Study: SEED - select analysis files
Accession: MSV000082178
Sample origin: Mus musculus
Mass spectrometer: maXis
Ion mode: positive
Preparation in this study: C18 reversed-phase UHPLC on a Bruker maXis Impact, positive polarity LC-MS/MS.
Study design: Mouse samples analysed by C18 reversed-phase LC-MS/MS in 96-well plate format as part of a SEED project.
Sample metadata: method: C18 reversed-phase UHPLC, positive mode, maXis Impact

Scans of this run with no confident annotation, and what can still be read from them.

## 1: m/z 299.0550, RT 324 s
119.048; 5.7
123.007; 13.3
147.041; 3.8
147.114; 2.8
153.020; 3.7
158.928; 2.6
181.011; 5.3
194.910; 2.9
225.054; 4.2 <C14H9O3+ loss of C2H2O3>
227.071; 4.3 <C14H11O3+ loss of C2O3>
230.927; 3.0
241.050; 16.8 <C14H9O4+ loss of C2H2O2>
243.066; 5.0 <C14H11O4+ loss of C2O2>
269.044; 24.8 <C15H9O5+ loss of CH2O>
270.049; 6.0
271.062; 3.4 <C15H11O5+ loss of CO>
299.054; 100.0 <C16H11O6+ (precursor)>
-> [M+H]+ of C16H10O6; best candidate, uncertain: Irilone, O=c1c(-c2ccc(O)cc2)coc2cc3c(c(O)c12)OCO3.
Chance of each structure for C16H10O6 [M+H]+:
Irilone, O=c1c(-c2ccc(O)cc2)coc2cc3c(c(O)c12)OCO3, p=65%
8,9-dihydroxy-7-phenyl-[1,3]dioxolo[4,5-g]chromen-6-one, O=c1oc2cc3c(c(O)c2c(O)c1-c1ccccc1)OCO3, p=3%
something else, p=32%

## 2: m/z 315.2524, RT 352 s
67.055; 24.4
81.072; 84.8
91.056; 22.9
93.071; 48.7 <C7H9+>
95.086; 100.0 <C7H11+>
107.086; 39.2 <C8H11+>
109.102; 89.6 <C8H13+>
119.087; 31.0
121.101; 45.0 <C9H13+>
123.117; 35.0 <C9H15+>
131.086; 23.7 <C10H11+>
133.102; 29.4 <C10H13+>
135.117; 49.1 <C10H15+>
145.100; 25.0 <C11H13+>
147.116; 30.1 <C11H15+>
161.133; 34.9 <C12H17+>
173.115; 23.8
279.231; 28.9 <C18H31O2+ loss of 2 H2O>
-> Ion C18H35O4+, likely [M+H]+ of C18H34O4; structure open.
Chance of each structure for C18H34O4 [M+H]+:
18-hydroxy-(9,10)-epoxy-octadecanoate, O=C(O)CCCCCCCC1OC1CCCCCCCCO, p=11%
something else, p=89%

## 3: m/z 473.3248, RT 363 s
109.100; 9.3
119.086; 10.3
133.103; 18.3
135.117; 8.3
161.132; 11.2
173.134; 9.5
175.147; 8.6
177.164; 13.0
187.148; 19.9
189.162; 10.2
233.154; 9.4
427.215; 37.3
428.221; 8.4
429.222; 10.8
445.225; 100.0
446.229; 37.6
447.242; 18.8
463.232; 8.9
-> Ion formula C29H45O5+; adduct and structure open. A better scan would help confirm this. Much of the strong signal is not assigned to this ion.

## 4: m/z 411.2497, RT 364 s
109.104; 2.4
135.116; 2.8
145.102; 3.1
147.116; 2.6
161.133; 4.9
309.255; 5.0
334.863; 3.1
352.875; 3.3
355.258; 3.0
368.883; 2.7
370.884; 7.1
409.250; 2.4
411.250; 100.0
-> Ion formula probably C24H36NaO4+.

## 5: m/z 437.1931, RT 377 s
95.087; 9.7
119.085; 14.7 <C9H11+>
133.102; 8.4 <C10H13+>
135.117; 13.0 <C10H15+>
147.115; 7.0
149.133; 13.5 <C11H17+>
156.981; 8.6
174.993; 7.5
189.163; 31.1 <C14H21+>
191.178; 7.1 <C14H23+>
193.004; 7.4
201.162; 14.8
203.179; 16.1 <C15H23+>
205.195; 10.2 <C15H25+>
215.179; 10.8 <C16H23+>
357.278; 8.4
395.013; 9.5
437.195; 100.0 <C24H30NaO6+ (precursor)>
-> Ion formula probably C24H30NaO6+. A better scan would help confirm this.

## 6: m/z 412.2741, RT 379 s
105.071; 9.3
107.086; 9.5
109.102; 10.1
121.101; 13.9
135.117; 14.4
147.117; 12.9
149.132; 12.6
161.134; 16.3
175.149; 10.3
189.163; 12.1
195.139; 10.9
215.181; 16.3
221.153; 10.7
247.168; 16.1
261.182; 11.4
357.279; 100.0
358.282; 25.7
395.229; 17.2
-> By mass alone: 161.134 C12H17+, 149.132 C11H17+, 147.117 C11H15+, 135.117 C10H15+, 121.101 C9H13+, 107.086 C8H11+. No formula scored well. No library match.

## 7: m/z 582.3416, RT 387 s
145.060; 4.2
146.060; 100.0 <C9H8NO+>
147.063; 3.7
174.055; 53.1 <C10H8NO2+>
175.058; 10.3
192.065; 71.9 <C10H10NO3+>
193.068; 5.2
227.142; 3.5
245.153; 5.3 <C16H21O2+>
247.170; 5.5 <C16H23O2+>
337.248; 4.4
355.262; 53.9 <C24H35O2+>
356.265; 15.6
497.292; 8.0
515.305; 9.7
533.320; 6.2
561.310; 5.2
563.323; 4.2
-> Ion C34H48NO7+, likely [M+H]+ of C34H47NO7; structure open. A better scan would help confirm this.
Chance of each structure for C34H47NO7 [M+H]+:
CC(CCC(=O)O)C1CCC2C3C(O)CC4CC(OC(=O)CC5C(=O)Nc6ccccc65)CCC4(C)C3CC(O)C12C (in silico), p=18%
something else, p=82%

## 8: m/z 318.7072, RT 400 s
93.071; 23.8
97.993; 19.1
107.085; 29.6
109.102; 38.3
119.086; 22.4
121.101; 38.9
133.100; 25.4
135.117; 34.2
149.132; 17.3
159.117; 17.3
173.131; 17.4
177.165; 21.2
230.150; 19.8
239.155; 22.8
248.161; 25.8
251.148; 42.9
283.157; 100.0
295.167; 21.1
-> By mass alone: 109.102 C8H13+, 107.085 C8H11+, 93.071 C7H9+. No formula scored well. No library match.

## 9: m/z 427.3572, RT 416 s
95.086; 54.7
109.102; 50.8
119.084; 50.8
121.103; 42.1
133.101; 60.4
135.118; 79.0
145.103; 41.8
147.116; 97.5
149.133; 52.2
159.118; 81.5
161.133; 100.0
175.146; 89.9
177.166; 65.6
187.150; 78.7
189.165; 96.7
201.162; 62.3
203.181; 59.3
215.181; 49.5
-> Ion formula C29H47O2+; adduct and structure open.

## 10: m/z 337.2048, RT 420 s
128.986; 2.3 <C4H2ClN2O+>
189.161; 2.1
224.134; 2.1
225.154; 1.8
257.104; 2.4
271.118; 1.9
317.175; 2.4
319.194; 31.7 <C19H28ClN2+ loss of H2O>
320.195; 7.0
335.192; 6.1
337.205; 100.0 <C19H30ClN2O+ (precursor)>
-> Ion C19H30ClN2O+, likely [M+H]+ of C19H29ClN2O; structure open. A better scan would help confirm this.
Chance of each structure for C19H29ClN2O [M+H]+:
CN1CCN(CC(c2cccc(Cl)c2)C2(O)CCCCC2)CC1, p=33%
something else, p=67%

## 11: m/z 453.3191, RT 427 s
95.086; 2.1 <C7H11+>
109.102; 3.0 <C8H13+>
115.036; 13.4 <C3H8NaO3+>
189.166; 2.9
198.128; 3.7
201.163; 4.0 <C15H21+>
337.202; 4.7
355.217; 5.3
453.318; 100.0 <C24H46NaO6+ (precursor)>
-> Ion C24H46NaO6+, likely [M+Na]+ of C24H46O6; structure open.

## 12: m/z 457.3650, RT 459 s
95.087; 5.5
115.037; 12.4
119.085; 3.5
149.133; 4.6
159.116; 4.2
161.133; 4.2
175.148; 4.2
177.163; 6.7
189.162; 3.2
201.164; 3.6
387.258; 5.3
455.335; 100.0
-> Ion formula probably C30H49O3+. This spectrum alone may not be enough to confirm it. Much of the strong signal is not assigned to this ion.

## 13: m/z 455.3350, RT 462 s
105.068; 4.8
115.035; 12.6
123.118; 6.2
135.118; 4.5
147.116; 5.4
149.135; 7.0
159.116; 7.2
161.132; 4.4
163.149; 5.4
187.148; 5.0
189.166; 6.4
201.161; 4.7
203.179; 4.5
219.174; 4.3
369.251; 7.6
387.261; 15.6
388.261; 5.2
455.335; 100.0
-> Ion formula probably C24H48NaO6+. A better scan would help confirm this.

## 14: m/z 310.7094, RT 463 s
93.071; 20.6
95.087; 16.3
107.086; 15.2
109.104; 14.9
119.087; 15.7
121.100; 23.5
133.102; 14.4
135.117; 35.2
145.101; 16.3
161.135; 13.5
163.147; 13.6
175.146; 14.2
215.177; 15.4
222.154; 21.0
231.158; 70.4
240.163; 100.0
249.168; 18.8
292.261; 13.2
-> By mass alone: 107.086 C8H11+. No formula scored well. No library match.

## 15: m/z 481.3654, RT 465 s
95.085; 10.5 <C7H11+>
107.086; 11.9 <C8H11+>
159.117; 11.1 <C12H15+>
161.134; 12.2
163.148; 26.9 <C12H19+>
165.089; 21.4 <C8H14NaO2+>
175.148; 12.5 <C13H19+>
177.164; 10.2 <C13H21+>
189.162; 10.8
191.182; 9.4
203.179; 30.0 <C15H23+>
215.181; 10.6
229.194; 13.8 <C17H25+>
247.205; 10.6 <C17H27O+>
423.363; 29.5 <C30H47O+ loss of H3NaO2>
441.373; 13.1 <C30H49O2+ loss of HNaO>
479.314; 11.2
481.364; 100.0 <C30H50NaO3+ (precursor)>
-> Ion C30H50NaO3+, likely [M+Na]+ of C30H50O3; structure open.

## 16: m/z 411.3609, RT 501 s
81.071; 47.0 <C6H9+>
109.102; 33.1 <C8H13+>
113.001; 78.5
121.102; 100.0 <C9H13+>
123.117; 56.7 <C9H15+>
133.101; 64.6 <C10H13+>
135.118; 79.5 <C10H15+>
147.117; 43.6 <C11H15+>
149.133; 69.3 <C11H17+>
161.133; 91.8 <C12H17+>
169.027; 91.4
175.148; 96.0 <C13H19+>
177.160; 47.2
189.164; 56.9 <C14H21+>
191.179; 79.0 <C14H23+>
203.181; 50.6
217.197; 43.8
283.242; 33.9 <C21H31+>
-> Ion C29H47O+, likely [M+H]+ of C29H46O; structure open.
Chance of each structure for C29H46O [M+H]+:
CC1(C)CCC2CCC3(C)C(=CCC4C5(C)CCC(=O)C(C)(C)C5CCC43C)C2C1, p=29%
CC1CCC2(C)CCC3(C)C(=CCC4C5(C)CCC(=O)C(C)C5CCC43C)C2C1C, p=3%
something else, p=68%

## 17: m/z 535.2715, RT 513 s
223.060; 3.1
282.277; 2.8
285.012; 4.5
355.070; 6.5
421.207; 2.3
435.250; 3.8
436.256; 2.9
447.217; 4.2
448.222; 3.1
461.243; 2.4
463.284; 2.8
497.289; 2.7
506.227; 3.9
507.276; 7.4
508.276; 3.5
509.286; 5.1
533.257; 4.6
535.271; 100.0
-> Reads as siloxane background ion. A better scan would help confirm this.

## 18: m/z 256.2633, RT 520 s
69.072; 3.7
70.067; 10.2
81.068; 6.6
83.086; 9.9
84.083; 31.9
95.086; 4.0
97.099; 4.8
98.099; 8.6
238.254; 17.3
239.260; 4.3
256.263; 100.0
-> Ion formula probably C16H34NO+. A better scan would help confirm this.

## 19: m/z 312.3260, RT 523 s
88.076; 11.3 <C4H10NO+>
310.313; 5.2
312.327; 100.0 <C20H42NO+ (precursor)>
-> Ion C20H42NO+, likely [M+H]+ of C20H41NO; structure open.
Chance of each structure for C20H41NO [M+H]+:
4-hexadecylmorpholine, CCCCCCCCCCCCCCCCN1CCOCC1, p=34%
something else, p=66%

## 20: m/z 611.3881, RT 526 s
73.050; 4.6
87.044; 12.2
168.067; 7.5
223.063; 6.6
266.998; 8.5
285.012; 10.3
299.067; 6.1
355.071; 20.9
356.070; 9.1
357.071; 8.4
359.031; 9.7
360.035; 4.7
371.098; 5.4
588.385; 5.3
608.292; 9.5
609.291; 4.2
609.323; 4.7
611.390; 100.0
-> Reads as siloxane background ion.

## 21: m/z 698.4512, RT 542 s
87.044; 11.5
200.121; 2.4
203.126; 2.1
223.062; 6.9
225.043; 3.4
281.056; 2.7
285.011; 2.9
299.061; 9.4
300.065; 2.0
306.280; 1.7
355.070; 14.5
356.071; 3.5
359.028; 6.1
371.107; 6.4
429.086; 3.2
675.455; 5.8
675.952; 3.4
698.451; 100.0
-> Reads as siloxane background ion.

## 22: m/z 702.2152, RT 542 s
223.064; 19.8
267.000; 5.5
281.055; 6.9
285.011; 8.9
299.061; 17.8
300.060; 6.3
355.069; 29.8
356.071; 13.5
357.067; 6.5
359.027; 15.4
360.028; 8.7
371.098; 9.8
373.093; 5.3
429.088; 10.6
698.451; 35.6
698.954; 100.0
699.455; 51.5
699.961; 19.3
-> Reads as siloxane background ion. A better scan would help confirm this.

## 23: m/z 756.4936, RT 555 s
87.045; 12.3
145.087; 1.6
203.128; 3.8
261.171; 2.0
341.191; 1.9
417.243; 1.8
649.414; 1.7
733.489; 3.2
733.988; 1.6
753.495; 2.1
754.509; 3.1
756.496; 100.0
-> By mass alone: 145.087 C7H13O3+, 87.045 C4H7O2+. No formula scored well. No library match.

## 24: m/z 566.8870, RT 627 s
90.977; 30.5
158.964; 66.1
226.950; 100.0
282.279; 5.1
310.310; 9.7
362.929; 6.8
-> Reads as inorganic or metal-containing ion.

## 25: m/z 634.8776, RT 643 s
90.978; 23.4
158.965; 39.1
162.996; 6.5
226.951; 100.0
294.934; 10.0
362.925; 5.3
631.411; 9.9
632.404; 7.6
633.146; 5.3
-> Reads as inorganic or metal-containing ion.
